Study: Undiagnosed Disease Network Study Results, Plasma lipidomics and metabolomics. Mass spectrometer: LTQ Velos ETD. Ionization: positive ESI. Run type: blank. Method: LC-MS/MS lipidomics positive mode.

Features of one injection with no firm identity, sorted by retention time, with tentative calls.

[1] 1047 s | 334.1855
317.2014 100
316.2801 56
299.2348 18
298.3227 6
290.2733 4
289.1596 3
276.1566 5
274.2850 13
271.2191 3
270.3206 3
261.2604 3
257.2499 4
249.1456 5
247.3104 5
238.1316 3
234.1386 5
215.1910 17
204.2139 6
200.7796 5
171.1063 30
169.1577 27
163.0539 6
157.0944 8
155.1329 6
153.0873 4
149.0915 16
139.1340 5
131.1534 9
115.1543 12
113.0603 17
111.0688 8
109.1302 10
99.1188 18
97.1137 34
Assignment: Fragments with one fitting formula: 149.0915 C5H13N2O3+, 131.1534 C7H19N2+, 113.0603 C6H9O2+.

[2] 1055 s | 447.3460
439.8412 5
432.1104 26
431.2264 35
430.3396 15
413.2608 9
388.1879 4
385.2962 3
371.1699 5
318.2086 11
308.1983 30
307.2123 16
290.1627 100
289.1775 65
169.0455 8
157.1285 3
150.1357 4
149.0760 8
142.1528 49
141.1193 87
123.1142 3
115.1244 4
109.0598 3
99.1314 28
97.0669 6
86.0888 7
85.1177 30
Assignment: Best ion formula, uncertain: C28H47O4+. Much of the strong signal is not assigned to this ion.

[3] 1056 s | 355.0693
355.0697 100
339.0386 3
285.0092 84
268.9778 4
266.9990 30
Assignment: Reads as siloxane background ion.

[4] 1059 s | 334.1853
316.1891 37
265.8175 14
241.2711 31
215.1274 100 C11H19O4+
212.9103 16
188.9115 13
175.8067 16
169.0860 22 C9H13O3+
141.0904 21 C8H13O2+
131.0703 51 C6H11O3+
123.0797 19 C8H11O+
115.0749 31 C6H11O2+
113.0594 41 C6H9O2+
111.0805 22 C7H11O+
109.0646 26 C7H9O+
101.0594 39 C5H9O2+
99.0436 49 C5H7O2+
97.0648 73 C6H9O+
Assignment: Best ion formula, uncertain: C15H28NO7+. This spectrum alone may not be enough to confirm it.

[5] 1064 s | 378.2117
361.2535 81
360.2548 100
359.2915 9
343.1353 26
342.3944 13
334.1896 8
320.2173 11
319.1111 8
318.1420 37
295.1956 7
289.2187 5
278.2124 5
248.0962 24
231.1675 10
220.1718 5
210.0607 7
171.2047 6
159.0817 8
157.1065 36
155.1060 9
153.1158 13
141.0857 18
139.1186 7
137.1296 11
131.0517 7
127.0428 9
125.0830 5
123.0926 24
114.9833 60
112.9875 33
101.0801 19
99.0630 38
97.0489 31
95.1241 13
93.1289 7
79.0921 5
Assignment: Best ion formula, uncertain: C17H32NO8+. This scan alone may not settle the call.

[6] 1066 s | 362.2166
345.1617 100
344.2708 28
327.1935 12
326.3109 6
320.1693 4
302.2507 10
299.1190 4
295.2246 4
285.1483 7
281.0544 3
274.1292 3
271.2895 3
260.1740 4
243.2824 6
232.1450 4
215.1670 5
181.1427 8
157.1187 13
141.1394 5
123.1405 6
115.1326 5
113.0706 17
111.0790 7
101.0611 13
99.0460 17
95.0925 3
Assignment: Composition C17H32NO7+; not identified further. This scan alone may not settle the call.

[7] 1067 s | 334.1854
316.2267 31
316.1910 44
306.7531 20
280.7045 18
215.1276 86 C11H19O4+
169.0851 46 C9H13O3+
157.0867 39 C8H13O3+
141.0896 22 C8H13O2+
135.0906 18
131.0697 61 C6H11O3+
123.0802 36 C8H11O+
120.9894 21
115.0754 71 C6H11O2+
113.0593 57 C6H9O2+
111.0802 23 C7H11O+
109.1012 20 C8H13+
109.0646 36 C7H9O+
101.0591 74 C5H9O2+
99.0436 80 C5H7O2+
97.0644 100 C6H9O+
Assignment: Best ion formula, uncertain: C15H28NO7+. This spectrum alone may not be enough to confirm it.

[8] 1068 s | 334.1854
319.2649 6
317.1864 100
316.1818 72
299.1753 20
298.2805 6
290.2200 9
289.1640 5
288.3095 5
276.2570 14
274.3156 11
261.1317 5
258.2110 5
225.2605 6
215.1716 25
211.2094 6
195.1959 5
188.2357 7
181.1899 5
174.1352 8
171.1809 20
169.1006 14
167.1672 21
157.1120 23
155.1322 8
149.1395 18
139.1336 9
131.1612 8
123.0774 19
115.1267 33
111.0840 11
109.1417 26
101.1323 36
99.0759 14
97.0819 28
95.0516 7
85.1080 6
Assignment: Fragments with one fitting formula: 169.1006 C13H13+, 149.1395 C5H17N4O+, 101.1323 C7H17+.

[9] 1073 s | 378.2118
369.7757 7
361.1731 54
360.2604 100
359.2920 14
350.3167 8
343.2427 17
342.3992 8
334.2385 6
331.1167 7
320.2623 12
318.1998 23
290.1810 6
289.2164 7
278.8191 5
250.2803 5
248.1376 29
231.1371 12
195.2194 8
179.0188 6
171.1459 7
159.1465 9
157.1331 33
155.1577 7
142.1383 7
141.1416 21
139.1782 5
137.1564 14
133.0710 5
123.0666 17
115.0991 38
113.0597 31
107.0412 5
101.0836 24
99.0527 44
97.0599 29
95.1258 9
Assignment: Best ion formula, uncertain: C17H32NO8+. This scan alone may not settle the call.

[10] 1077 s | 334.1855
316.2310 34
316.1873 32
257.0950 21
241.2693 24
215.1281 68 C11H19O4+
187.9125 16
169.0854 53 C9H13O3+
139.0752 22 C8H11O2+
131.0698 44 C6H11O3+
123.0799 37 C8H11O+
115.0752 44 C6H11O2+
113.0597 41 C6H9O2+
101.0596 53 C5H9O2+
99.0437 64 C5H7O2+
97.0644 100 C6H9O+
95.9312 28
95.0855 29 C7H11+
94.0702 22
Assignment: Best ion formula, uncertain: C15H28NO7+. This spectrum alone may not be enough to confirm it.

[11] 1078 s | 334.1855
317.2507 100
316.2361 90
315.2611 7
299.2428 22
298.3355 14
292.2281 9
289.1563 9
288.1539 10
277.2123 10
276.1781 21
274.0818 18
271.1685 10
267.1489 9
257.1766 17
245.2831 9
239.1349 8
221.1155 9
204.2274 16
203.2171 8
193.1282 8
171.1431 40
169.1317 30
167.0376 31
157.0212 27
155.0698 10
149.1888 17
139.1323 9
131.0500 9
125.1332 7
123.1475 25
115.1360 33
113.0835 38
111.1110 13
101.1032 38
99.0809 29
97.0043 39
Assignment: Fragments with one fitting formula: 125.1332 C9H17+, 99.0809 C6H11O+.

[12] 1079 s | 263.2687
245.1531 4
132.1382 100 C7H18NO+
104.9921 7
Assignment: Best ion formula, uncertain: C14H35N2O2+.

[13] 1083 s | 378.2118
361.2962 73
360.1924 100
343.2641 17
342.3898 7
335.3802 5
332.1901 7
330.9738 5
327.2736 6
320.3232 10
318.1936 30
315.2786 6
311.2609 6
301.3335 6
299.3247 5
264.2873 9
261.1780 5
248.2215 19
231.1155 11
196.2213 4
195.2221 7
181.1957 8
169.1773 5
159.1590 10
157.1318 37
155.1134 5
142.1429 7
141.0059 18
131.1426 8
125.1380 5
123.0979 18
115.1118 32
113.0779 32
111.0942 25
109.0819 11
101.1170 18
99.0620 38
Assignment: Fragments with one fitting formula: 159.1590 C7H19N4+, 131.1426 C8H19O+.

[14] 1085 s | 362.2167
345.1887 100 C17H29O7+ (NH3 lost)
344.2976 29
327.2028 11 C17H29NO5+•
317.2254 4
316.2297 4
302.0850 7
285.2169 5
242.8819 4
232.1051 7
231.1898 4
215.2293 4
181.2326 4
168.9936 3
157.1039 16
153.1413 4
141.1027 4
127.1105 4
123.0684 6
115.1001 9
113.0638 15
111.0558 6
109.1313 5
99.0323 18
95.1082 7
Assignment: C17H32NO7+; most likely C17H28O7 as [M+NH4]+. No structure assigned. This scan alone may not settle the call.

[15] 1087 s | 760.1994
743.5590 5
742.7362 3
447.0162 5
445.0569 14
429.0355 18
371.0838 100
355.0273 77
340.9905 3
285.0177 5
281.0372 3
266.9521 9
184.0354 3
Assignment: Reads as siloxane background ion. This scan alone may not settle the call.
